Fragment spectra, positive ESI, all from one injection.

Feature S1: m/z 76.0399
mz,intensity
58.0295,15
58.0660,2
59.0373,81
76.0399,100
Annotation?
Mass differences fit H2O to 58.0295. Best ion formula, uncertain: C2H6NO2+. Eluted at 11.4 min.
Chance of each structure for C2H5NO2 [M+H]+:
N,N-dihydroxyethenamine, C=CN(O)O: 0.11
Glycine, NCC(=O)O: 0.08
Nitroethane, CC[N+](=O)[O-]: 0.06
2-hydroxyacetamide, NC(=O)CO: 0.05
Acetohydroxamic acid, CC(=O)NO: 0.04
something else: 0.66

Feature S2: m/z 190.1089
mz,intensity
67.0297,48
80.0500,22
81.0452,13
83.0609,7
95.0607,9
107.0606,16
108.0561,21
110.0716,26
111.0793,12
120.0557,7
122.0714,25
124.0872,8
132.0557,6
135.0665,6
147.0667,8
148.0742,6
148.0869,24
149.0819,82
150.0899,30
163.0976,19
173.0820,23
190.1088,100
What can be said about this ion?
Mass differences fit NH3 to 173.0820, HCN to 163.0976. Ion formula C9H12N5+; adduct and structure open. This scan alone may not settle the call. Eluted at 11.4 min.

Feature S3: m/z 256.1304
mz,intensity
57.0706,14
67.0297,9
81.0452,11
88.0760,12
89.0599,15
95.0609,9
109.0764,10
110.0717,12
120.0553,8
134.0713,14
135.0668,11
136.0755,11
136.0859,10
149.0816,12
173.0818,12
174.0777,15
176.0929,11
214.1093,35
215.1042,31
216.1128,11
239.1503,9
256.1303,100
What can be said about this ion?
Best ion formula, uncertain: C12H14N7+. This scan alone may not settle the call. Eluted at 11.4 min.

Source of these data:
MS platform: Q Exactive
Run type: pooled QC
Method: polar C18, positive mode, Q Exactive
Data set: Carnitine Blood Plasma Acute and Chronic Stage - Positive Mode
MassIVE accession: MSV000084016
